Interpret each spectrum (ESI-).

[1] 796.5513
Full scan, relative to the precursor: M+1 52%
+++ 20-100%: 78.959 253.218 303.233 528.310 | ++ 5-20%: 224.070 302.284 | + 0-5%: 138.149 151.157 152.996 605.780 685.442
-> Ion formula probably C44H79NO9P-. Retention time: 872 s. Energy setting: 40.
Peak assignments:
78.959 O3P-
152.996 C3H6O5P-
224.070 C7H15NO5P-
253.218 C16H29O2-
303.233 C20H31O2-
528.310 C27H47NO7P-

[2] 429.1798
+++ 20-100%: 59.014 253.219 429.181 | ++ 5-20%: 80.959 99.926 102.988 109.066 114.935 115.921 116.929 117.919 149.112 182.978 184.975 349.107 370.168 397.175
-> Unassigned. Retention time: 872 s. Energy setting: 40.

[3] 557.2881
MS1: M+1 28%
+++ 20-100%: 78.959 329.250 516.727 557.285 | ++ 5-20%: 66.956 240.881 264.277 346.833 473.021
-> Ranked ion formulas (unconfirmed): C28H46O9P- (36% of fragment height). Retention time: 873 s. Energy setting: 40.

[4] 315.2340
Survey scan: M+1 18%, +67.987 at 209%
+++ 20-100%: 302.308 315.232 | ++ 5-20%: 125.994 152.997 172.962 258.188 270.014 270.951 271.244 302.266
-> Ion formula probably C21H31O2-. Another ion of the same compound would help confirm this. Some main peaks are unassigned, so the spectrum may be mixed. Retention time: 874 s. Energy setting: 40.

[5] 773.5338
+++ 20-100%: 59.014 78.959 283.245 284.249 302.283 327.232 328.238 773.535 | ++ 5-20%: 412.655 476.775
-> [M-H]- of PE O-40:8, C45H76NO7P. What was isolated is the M+1 isotope of that ion. The spectrum may be mixed. Retention time: 875 s. Energy setting: 40.

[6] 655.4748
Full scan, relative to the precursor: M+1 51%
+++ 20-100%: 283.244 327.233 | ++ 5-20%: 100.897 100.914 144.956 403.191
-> Ion formula probably C44H63O4-. Retention time: 876 s. Energy setting: 40.
Peak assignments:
283.244 C21H31-
327.233 C22H31O2-

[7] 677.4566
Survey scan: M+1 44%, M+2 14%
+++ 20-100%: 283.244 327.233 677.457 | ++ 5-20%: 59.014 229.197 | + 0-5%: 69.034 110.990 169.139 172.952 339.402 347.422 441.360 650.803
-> Ion formula probably C44H62NaO4-. Another ion of the same compound would help confirm this. Retention time: 877 s. Energy setting: 40.
Peak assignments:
59.014 C2H3O2-
229.197 C17H25-
283.244 C21H31-
327.233 C22H31O2-
677.457 precursor

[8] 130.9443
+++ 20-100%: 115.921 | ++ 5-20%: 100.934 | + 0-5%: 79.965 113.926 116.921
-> Likely inorganic or metal-containing ion. Retention time: 882 s. Energy setting: 40.

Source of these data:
Species: Mus musculus
Mass spectrometer: Thermo Q Exactive HF hybrid Orbitrap
Sample metadata: material: anterior cingulate cortex; genotype: FMR1 knockout; chromatography: Reversed phase; Thermo Hypersil GOLD aQ (100 x 2.1mm,1.9um); treatment: KO; sample source: Anterior Cingulate Cortex
Title: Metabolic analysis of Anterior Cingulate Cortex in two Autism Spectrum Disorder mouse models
